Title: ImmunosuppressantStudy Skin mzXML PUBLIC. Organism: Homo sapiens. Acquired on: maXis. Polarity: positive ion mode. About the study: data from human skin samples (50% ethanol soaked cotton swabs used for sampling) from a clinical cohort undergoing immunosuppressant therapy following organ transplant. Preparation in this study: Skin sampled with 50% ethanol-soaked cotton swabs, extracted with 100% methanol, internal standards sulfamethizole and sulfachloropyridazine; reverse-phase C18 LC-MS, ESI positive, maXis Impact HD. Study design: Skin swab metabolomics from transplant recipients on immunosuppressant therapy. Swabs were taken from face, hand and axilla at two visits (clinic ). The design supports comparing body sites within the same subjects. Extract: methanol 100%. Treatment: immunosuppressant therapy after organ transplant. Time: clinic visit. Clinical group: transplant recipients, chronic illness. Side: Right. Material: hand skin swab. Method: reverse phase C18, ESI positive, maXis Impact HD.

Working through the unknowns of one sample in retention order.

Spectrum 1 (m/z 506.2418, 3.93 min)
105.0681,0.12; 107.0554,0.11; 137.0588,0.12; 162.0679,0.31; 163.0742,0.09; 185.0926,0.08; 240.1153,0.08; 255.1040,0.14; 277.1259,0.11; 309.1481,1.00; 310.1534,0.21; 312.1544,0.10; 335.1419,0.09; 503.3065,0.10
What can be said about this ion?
Tentative composition C26H36NO9+. This scan alone may not settle the call.
Fragment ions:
- 137.0588 C8H9O2+
- 162.0679 C10H10O2+•
- 255.1040 C19H13N+•
- 309.1481 C20H21O3+

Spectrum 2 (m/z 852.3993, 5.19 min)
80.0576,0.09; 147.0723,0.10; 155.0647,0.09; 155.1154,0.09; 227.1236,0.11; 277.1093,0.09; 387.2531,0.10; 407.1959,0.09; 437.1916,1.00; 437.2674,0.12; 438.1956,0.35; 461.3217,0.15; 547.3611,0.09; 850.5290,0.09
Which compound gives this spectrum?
Tentative composition C48H60NaO12+. The selected precursor is its M+1 isotope peak.

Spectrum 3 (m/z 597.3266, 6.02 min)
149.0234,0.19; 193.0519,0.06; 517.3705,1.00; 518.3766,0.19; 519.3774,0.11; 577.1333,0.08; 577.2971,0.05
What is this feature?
Tentatively CCCCCCCCCCCCOCCOCCOCCOCCOCCOCCOCCOS(=O)(=O)O or a related isomer (C26H54O11S, [M+Na]+). Likely class: Organic sulfuric acids and derivatives. This scan alone may not settle the call.
Fragment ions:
- 149.0234 C8H5O3+
- 193.0519 C7H13O4S+
- 517.3705 C26H54NaO8+
Structure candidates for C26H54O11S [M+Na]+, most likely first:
- CCCCCCCCCCCCOCCOCCOCCOCCOCCOCCOCCOS(=O)(=O)O, p=64%
- something else, p=36%

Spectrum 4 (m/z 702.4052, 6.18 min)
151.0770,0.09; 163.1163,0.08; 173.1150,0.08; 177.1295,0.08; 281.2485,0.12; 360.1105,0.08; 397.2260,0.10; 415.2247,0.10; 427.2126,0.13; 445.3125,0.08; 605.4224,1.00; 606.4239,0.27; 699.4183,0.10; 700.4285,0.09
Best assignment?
No formula scored well. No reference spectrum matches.

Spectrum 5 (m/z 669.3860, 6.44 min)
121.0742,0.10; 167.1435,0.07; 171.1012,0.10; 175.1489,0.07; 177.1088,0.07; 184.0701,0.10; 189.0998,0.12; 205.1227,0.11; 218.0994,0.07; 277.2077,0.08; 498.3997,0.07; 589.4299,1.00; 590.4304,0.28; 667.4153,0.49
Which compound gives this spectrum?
Neutral losses: SO3 to 589.4299. Small ions: 167.1435 C11H19O+. No formula scored well. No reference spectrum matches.

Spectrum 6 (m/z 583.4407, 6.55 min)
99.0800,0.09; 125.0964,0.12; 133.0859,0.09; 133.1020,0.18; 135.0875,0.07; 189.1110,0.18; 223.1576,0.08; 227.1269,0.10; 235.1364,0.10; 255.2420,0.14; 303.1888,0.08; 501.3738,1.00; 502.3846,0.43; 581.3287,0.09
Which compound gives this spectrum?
Small ions: 133.1020 C10H13+, 125.0964 C8H13O+. No formula scored well. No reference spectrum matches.

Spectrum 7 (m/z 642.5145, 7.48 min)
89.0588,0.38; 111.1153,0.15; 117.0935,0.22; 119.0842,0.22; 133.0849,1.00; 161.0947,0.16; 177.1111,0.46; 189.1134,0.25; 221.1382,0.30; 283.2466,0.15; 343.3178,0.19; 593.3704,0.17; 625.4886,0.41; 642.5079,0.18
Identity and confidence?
Ion C33H72NO10+, likely [M+NH4]+ of C33H68O10; structure open.

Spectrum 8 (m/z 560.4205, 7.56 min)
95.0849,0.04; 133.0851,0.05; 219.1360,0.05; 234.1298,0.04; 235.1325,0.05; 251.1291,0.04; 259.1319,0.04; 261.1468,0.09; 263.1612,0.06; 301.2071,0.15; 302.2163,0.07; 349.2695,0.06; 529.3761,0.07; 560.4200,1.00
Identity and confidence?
Small ions: 95.0849 C7H11+. No formula scored well. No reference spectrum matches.

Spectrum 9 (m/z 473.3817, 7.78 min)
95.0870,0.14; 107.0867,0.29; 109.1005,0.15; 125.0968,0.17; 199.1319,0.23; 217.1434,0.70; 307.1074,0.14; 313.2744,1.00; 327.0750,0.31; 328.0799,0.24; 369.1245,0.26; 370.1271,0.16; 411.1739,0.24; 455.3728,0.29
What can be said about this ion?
Tentative composition C27H53O6+. This scan alone may not settle the call.
Fragment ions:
- 109.1005 C8H13+
- 125.0968 C8H13O+
- 199.1319 C11H19O3+
- 217.1434 C11H21O4+
- 313.2744 C19H37O3+
- 455.3728 C27H51O5+

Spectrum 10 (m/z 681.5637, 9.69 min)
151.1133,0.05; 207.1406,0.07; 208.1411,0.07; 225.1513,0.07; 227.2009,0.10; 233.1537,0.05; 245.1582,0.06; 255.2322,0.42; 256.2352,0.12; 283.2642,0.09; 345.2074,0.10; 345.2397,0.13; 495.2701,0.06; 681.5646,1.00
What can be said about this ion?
No formula scored well. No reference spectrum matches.

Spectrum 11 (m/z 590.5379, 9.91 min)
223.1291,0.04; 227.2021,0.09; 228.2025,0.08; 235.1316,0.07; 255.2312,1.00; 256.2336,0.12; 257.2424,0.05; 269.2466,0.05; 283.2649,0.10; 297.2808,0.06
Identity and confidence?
Tentative composition C34H72NO6+. This scan alone may not settle the call.
Fragment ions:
- 227.2021 C14H27O2+
- 255.2312 C16H31O2+
- 269.2466 C17H33O2+
- 283.2649 C18H35O2+
- 297.2808 C19H37O2+
